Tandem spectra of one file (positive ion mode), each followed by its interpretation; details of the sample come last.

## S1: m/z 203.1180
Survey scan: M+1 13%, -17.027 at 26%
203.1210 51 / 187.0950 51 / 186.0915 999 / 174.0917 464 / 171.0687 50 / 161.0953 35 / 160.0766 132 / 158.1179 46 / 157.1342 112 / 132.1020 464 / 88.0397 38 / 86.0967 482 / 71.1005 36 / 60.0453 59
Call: Composition C12H15N2O+; not identified further. This scan alone may not settle the call. (p = 0.97). RT 2.7 min. Energy setting: 30.
Ranked candidates for C12H14N2O [M+H]+: Tetrahydroharmol, CC1NCCc2c1[nH]c1cc(O)ccc21: 20% | Pinoline, COc1ccc2[nH]c3c(c2c1)CCNC3: 6% | 1-methyl-2,3,4,9-tetrahydro-1H-pyrido[3,4-b]indol-6-ol, CC1NCCc2c1[nH]c1ccc(O)cc21: 5% | something else: 69%
Assigned peaks: 60.0453: C2H6NO+ | 160.0766: C10H10NO+ loss of C2H5N | 174.0917: C11H12NO+ loss of CH3N | 186.0915: C12H12NO+ loss of NH3

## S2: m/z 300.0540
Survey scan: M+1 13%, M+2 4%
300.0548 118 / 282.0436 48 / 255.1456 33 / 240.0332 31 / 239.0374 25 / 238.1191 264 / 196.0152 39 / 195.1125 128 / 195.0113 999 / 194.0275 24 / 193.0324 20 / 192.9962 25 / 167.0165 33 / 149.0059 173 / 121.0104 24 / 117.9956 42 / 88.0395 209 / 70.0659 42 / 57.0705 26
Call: Best ion formula, uncertain: C12H14NO6S+. (p = 0.55). RT 2.9 min. Energy setting: 30.
Ranked candidates for C12H13NO6S [M+H]+: O=C(C=CS(=O)(=O)c1ccccc1)NC(CO)C(=O)O: 13% | O=C(C=CS(=O)(=O)c1ccccc1)NCC(O)C(=O)O: 4% | NC(CSc1c(C=CC(=O)O)ccc(O)c1O)C(=O)O: 3% | something else: 80%
Assigned peaks: 70.0659: C4H8N+ | 88.0395: C3H6NO2+ | 117.9956: C3H4NO2S+ | 149.0059: C8H5OS+ | 195.0113: C9H7O3S+ | 282.0436: C12H12NO5S+ loss of H2O | 300.0548: precursor

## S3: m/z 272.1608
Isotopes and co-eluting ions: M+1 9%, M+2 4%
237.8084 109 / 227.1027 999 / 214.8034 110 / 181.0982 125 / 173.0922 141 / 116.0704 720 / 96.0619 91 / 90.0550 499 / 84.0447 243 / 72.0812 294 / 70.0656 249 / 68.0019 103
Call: Likely formula C12H21N3O4 ([M+H]+, ion C12H22N3O4+). This scan alone may not settle the call. (p = 0.92). RT 3.1 min. Energy setting: 30.
Assigned peaks: 70.0656: C4H8N+ | 72.0812: C4H10N+ | 84.0447: C4H6NO+ | 90.0550: C3H8NO2+ | 116.0704: C5H10NO2+ | 173.0922: C7H13N2O3+ loss of C5H9NO | 227.1027: C10H15N2O4+ loss of C2H7N

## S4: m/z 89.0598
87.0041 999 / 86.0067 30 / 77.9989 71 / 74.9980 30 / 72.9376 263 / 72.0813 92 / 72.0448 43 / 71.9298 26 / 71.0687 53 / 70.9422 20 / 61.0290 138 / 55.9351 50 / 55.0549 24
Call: Composition C4H9O2+; not identified further. This scan alone may not settle the call. Some main peaks are unassigned, so the spectrum may be mixed. The spectrum may be mixed. RT 3.2 min. Energy setting: 30.

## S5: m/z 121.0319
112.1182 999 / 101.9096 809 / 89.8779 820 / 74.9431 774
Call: Best ion formula, uncertain: C4H9O2S+. Some main peaks are unassigned, so the spectrum may be mixed. The spectrum may be mixed. RT 3.2 min. Energy setting: 30.

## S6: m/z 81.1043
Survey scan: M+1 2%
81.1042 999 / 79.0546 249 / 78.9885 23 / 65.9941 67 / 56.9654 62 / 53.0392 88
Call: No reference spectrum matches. No confident formula. RT 3.3 min. Energy setting: 30.

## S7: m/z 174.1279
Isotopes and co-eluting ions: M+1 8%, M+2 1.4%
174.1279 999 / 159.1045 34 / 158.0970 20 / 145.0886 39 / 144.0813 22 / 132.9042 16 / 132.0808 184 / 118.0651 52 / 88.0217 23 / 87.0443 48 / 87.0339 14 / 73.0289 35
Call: Tentatively 2,2,4-Trimethyl-1,2-dihydroquinoline, CC1=CC(C)(C)Nc2ccccc21 (C12H15N, [M+H]+). Likely class: Quinolines and derivatives. (p = 0.64). RT 3.3 min. Energy setting: 30.
Ranked candidates for C12H15N [M+H]+: 2,2,4-Trimethyl-1,2-dihydroquinoline, CC1=CC(C)(C)Nc2ccccc21: 64% | something else: 36%
Assigned peaks: 118.0651: C8H8N+ loss of C4H8 | 132.0808: C9H10N+ loss of C3H6 | 144.0813: C10H10N+ loss of C2H6 | 145.0886: C10H11N+• | 158.0970: C11H12N+ loss of CH4 | 159.1045: C11H13N+• | 174.1279: precursor

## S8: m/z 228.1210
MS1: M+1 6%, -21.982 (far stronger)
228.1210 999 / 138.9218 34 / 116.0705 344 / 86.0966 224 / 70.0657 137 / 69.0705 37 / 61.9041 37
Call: Likely Dexpanthenol, CC(C)(CO)C(O)C(=O)NCCCO (C9H19NO4, [M+Na]+). Likely class: Fatty Acyls. This ion alone may not settle the call. (p = 0.79). RT 3.4 min. Energy setting: 30.
Assigned peaks: 69.0705: C5H9+ | 70.0657: C4H8N+ | 86.0966: C5H12N+ | 116.0705: C5H10NO2+ | 228.1210: precursor

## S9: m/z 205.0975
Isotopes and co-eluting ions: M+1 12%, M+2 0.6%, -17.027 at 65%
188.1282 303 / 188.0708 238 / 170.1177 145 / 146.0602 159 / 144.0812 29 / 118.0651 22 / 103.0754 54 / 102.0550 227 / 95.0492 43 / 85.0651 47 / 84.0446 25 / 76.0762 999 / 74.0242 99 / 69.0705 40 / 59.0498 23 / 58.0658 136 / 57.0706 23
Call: Likely formula C11H12N2O2 ([M+H]+, ion C11H13N2O2+). RT 3.5 min. Energy setting: 30.

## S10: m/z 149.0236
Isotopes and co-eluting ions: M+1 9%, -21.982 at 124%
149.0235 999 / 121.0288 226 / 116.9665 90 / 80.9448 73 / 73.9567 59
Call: Best ion formula, uncertain: C8H5O3+. (p = 0.81). RT 3.7 min. Energy setting: 30.
Assigned peaks: 121.0288: C7H5O2+ loss of CO | 149.0235: precursor

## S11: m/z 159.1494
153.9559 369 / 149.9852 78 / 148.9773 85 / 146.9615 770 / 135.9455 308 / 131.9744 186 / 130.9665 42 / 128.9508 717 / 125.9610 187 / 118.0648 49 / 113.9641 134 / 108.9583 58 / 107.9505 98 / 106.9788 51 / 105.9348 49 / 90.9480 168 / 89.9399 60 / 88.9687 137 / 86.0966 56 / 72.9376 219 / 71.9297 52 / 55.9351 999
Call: Reads as inorganic or metal-containing ion. (p = 0.80) The spectrum may be mixed. RT 3.7 min. Energy setting: 30.

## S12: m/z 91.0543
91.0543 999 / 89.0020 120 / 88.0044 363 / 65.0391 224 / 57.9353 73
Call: Best ion formula, uncertain: C7H7+. This scan alone may not settle the call. The spectrum may be mixed. RT 3.8 min. Energy setting: 30.

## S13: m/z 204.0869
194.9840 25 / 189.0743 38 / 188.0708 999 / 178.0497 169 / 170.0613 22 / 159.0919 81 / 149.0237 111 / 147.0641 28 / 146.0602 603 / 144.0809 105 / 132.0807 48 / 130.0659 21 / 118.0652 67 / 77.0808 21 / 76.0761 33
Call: Best ion formula, uncertain: C8H14NO5+. This spectrum alone may not be enough to confirm it. Some main peaks are unassigned, so the spectrum may be mixed. The spectrum may be mixed. RT 4.0 min. Energy setting: 30.

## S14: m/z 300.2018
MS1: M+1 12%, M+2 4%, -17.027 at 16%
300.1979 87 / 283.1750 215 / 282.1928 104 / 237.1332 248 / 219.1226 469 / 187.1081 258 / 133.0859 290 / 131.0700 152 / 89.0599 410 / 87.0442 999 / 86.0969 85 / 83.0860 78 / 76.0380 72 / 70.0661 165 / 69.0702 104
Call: Likely Hexaethylene glycol, OCCOCCOCCOCCOCCOCCO (C12H26O7, [M+NH4]+). (p = 0.79). RT 4.0 min. Energy setting: 30.
Ranked candidates for C12H26O7 [M+NH4]+: Hexaethylene glycol, OCCOCCOCCOCCOCCOCCO: 79% | something else: 21%
Assigned peaks: 69.0702: C5H9+ | 83.0860: C6H11+ | 87.0442: C4H7O2+ | 89.0599: C4H9O2+ (piece *CCOCCO) | 131.0700: C6H11O3+ | 219.1226: C10H19O5+ loss of C2H11NO2 | 237.1332: C10H21O6+ (piece *OCCOCCOCCOCCOCCO) | 283.1750: C12H27O7+ loss of NH3

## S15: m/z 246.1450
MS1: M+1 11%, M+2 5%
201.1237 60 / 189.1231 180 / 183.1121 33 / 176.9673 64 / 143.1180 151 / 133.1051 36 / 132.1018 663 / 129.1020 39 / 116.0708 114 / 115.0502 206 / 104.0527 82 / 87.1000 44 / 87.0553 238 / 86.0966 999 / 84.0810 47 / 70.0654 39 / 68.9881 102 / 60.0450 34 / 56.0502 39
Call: Tentatively Gly-Gly-Leu, CC(C)CC(NC(=O)CNC(=O)CN)C(=O)O or a related isomer (C10H19N3O4, [M+H]+). (p = 0.60). RT 4.1 min. Energy setting: 30.
Ranked candidates for C10H19N3O4 [M+H]+: Gly-Gly-Leu, CC(C)CC(NC(=O)CNC(=O)CN)C(=O)O: 60% | Gly-Gly-Ile, CCC(C)C(NC(=O)CNC(=O)CN)C(=O)O: 4% | something else: 36%
Assigned peaks: 84.0810: C5H10N+ | 86.0966: C5H12N+ | 87.0553: C3H7N2O+ | 115.0502: C4H7N2O2+ | 116.0708: C5H10NO2+ | 132.1018: C6H14NO2+ | 143.1180: C7H15N2O+ | 189.1231: C8H17N2O3+ loss of C2H3NO | 201.1237: C9H17N2O3+ loss of CH3NO

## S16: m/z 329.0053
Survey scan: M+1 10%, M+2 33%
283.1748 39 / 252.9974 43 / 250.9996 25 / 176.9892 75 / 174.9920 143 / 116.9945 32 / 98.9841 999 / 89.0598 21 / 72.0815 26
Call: Best ion formula, uncertain: C9H19Cl3O4P+. The selected precursor is its M+2 isotope peak. (p = 0.78). RT 4.3 min. Energy setting: 30.

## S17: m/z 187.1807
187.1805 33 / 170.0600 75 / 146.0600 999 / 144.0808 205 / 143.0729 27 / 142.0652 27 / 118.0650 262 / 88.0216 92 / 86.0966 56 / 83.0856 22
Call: Likely formula C10H22N2O ([M+H]+, ion C10H23N2O+). Some main peaks are unassigned, so the spectrum may be mixed. The spectrum may be mixed. RT 4.3 min. Energy setting: 30.

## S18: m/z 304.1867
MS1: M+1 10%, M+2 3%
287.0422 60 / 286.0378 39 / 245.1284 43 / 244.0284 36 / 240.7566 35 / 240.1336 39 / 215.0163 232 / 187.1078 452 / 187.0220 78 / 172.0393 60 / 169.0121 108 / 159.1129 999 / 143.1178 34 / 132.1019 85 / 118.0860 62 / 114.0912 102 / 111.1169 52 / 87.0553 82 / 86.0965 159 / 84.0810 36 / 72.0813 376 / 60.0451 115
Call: Tentatively Ser-Val-Val, CC(C)C(NC(=O)C(NC(=O)C(N)CO)C(C)C)C(=O)O or a related isomer (C13H25N3O5, [M+H]+). (p = 0.62). RT 4.3 min. Energy setting: 30.
Ranked candidates for C13H25N3O5 [M+H]+: Ser-Val-Val, CC(C)C(NC(=O)C(NC(=O)C(N)CO)C(C)C)C(=O)O: 62% | something else: 38%
Assigned peaks: 60.0451: C2H6NO+ | 72.0813: C4H10N+ | 86.0965: C5H12N+ | 87.0553: C3H7N2O+ | 111.1169: C8H15+ | 114.0912: C6H12NO+ | 118.0860: C5H12NO2+ | 132.1019: C6H14NO2+ | 159.1129: C7H15N2O2+ | 187.1078: C8H15N2O3+

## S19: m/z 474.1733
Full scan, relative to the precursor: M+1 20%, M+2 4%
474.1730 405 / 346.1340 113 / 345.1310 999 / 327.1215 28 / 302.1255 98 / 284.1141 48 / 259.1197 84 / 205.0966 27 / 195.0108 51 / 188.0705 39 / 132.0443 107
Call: Tentatively Folinic acid, Nc1nc(=O)c2c([nH]1)NCC(CNc1ccc(C(=O)NC(CCC(=O)O)C(=O)O)cc1)N2C=O (C20H23N7O7, [M+H]+). (p = 0.57). RT 4.4 min. Energy setting: 30.
Ranked candidates for C20H23N7O7 [M+H]+: Folinic acid, Nc1nc(=O)c2c([nH]1)NCC(CNc1ccc(C(=O)NC(CCC(=O)O)C(=O)O)cc1)N2C=O: 57% | CN1C(=O)c2nc(N)nc(=O)n2CC1CNc1ccc(C(=O)NC(CCC(=O)O)C(=O)O)cc1: 15% | 10-Formyltetrahydrofolate, Nc1nc2c(c(=O)[nH]1)NC(CN(C=O)c1ccc(C(=O)NC(CCC(=O)O)C(=O)O)cc1)CN2: 5% | Nc1nc(O)c2c(n1)NC(CNc1ccc(C(=O)NC(CCC(=O)O)C(=O)O)cc1)CN2C=O: 5% | something else: 18%
Assigned peaks: 132.0443: C8H6NO+ | 259.1197: C13H15N4O2+ | 302.1255: C14H16N5O3+ | 345.1310: C15H17N6O4+ | 474.1730: precursor

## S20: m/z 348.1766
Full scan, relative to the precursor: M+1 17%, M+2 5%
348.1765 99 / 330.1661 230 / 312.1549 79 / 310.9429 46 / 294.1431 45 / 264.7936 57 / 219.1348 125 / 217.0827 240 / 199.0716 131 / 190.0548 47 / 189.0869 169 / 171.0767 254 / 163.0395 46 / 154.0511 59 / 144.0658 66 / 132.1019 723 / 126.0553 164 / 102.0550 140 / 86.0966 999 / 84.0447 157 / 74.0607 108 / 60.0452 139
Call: Tentatively Ser-Glu-Ile, CCC(C)C(NC(=O)C(CCC(=O)O)NC(=O)C(N)CO)C(=O)O or a related isomer (C14H25N3O7, [M+H]+). (p = 0.50). RT 4.4 min. Energy setting: 30.
Ranked candidates for C14H25N3O7 [M+H]+: Ser-Glu-Ile, CCC(C)C(NC(=O)C(CCC(=O)O)NC(=O)C(N)CO)C(=O)O: 11% | Ser-Glu-Leu, CC(C)CC(NC(=O)C(CCC(=O)O)NC(=O)C(N)CO)C(=O)O: 11% | something else: 78%
Assigned peaks: 60.0452: C2H6NO+ | 74.0607: C3H8NO+ | 84.0447: C4H6NO+ | 86.0966: C5H12N+ | 102.0550: C4H8NO2+ | 126.0553: C6H8NO2+ | 132.1019: C6H14NO2+ | 144.0658: C6H10NO3+ | 163.0395: C9H7O3+ | 171.0767: C7H11N2O3+ | 189.0869: C7H13N2O4+ | 199.0716: C8H11N2O4+ | 217.0827: C8H13N2O5+ | 219.1348: C9H19N2O4+ | 312.1549: C14H22N3O5+ loss of 2 H2O | 330.1661: C14H24N3O6+ loss of H2O | 348.1765: precursor

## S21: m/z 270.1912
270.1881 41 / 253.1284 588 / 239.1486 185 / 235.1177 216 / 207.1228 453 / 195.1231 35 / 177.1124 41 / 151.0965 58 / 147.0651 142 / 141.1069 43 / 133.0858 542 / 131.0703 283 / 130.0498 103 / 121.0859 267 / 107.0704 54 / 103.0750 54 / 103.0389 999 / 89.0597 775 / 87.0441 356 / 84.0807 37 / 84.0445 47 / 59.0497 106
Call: Best ion formula, uncertain: C12H24N5O2+. This scan alone may not settle the call. The spectrum may be mixed. RT 4.5 min. Energy setting: 30.

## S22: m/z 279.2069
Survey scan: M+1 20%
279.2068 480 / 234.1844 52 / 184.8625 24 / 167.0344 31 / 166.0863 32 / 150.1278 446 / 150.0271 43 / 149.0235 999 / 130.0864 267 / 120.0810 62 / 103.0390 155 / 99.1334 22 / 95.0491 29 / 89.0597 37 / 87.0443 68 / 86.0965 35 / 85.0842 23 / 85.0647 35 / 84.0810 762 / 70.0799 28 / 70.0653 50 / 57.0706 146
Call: Best ion formula, uncertain: C16H27N2O2+. (p = 0.76). RT 4.6 min. Energy setting: 30.
Assigned peaks: 57.0706: C4H9+ | 70.0653: C4H8N+ | 84.0810: C5H10N+ | 87.0443: C4H7O2+ | 120.0810: C8H10N+ | 130.0864: C6H12NO2+ | 150.1278: C10H16N+ | 234.1844: C15H24NO+ loss of CH3NO | 279.2068: precursor

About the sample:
Mass spectrometer: Thermo Scientific Q Exactive Plus
